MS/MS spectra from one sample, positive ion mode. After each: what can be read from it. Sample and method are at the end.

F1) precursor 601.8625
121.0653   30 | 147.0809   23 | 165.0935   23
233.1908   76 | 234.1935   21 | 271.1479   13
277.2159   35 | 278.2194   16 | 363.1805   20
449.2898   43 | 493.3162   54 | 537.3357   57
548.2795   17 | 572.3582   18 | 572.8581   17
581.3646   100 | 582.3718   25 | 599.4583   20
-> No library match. No confident formula. Low-mass fragments fit 121.0653 C8H9O+. RT 9.1 min.

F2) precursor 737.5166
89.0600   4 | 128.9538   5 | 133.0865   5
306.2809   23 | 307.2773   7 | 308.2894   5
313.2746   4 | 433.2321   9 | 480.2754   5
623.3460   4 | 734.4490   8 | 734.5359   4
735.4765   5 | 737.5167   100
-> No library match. No confident formula. Low-mass fragments fit 133.0865 C6H13O3+, 89.0600 C4H9O2+. RT 8.7 min.

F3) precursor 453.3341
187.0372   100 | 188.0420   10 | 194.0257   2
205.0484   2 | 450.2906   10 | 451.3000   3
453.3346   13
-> Best ion formula, uncertain: C28H46NaO3+. RT 9.5 min.
Chance of each structure for C28H46O3 [M+Na]+: Cc1c(O)cc2c(c1C=O)OC(C)(CCCC(C)CCCC(C)CCCC(C)C)CC2: 0.11 | Cc1cc(O)c(C=O)c2c1OC(C)(CCCC(C)CCCC(C)CCCC(C)C)CC2: 0.10 | CC(=O)c1c(O)ccc2c1OC(C)(CCCC(C)CCCC(C)CCCC(C)C)CC2: 0.06 | CC(=O)c1cc2c(cc1O)OC(C)(CCCC(C)CCCC(C)CCCC(C)C)CC2: 0.04 | something else: 0.69
Peak assignments: m/z 187.0372 C9H8NaO3+ | m/z 453.3346 precursor

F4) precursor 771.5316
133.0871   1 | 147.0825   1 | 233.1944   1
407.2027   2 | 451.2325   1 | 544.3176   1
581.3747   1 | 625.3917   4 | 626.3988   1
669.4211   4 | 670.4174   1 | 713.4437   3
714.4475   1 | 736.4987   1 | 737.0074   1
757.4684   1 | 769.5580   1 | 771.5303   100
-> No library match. No confident formula. Losses from the precursor: H2O + NH3 to 736.4987. Low-mass fragments fit 133.0871 C6H13O3+. RT 11.7 min.

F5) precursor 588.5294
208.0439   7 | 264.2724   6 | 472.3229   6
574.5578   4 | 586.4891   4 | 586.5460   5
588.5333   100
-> Composition C36H71NNaO3+; not identified further. This ion alone may not settle the call. RT 11.2 min.

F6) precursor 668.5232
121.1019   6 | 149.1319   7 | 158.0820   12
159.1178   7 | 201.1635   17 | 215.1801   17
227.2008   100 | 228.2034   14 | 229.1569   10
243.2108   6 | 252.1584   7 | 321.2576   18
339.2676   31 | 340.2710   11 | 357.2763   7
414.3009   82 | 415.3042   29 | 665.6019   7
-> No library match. No confident formula. Low-mass fragments fit 159.1178 C12H15+, 158.0820 C7H12NO3+, 121.1019 C9H13+. RT 9.6 min.

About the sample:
Organism or sample type: Homo sapiens
Instrument: maXis
Preparation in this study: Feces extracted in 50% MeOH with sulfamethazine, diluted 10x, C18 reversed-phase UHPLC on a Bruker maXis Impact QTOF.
Sample: clinical group: HIV infection with opioid and methamphetamine addiction; extract: 50% methanol; method: C18 RP-UHPLC, Bruker maXis Impact; material: feces; treatment: with buffer
Title: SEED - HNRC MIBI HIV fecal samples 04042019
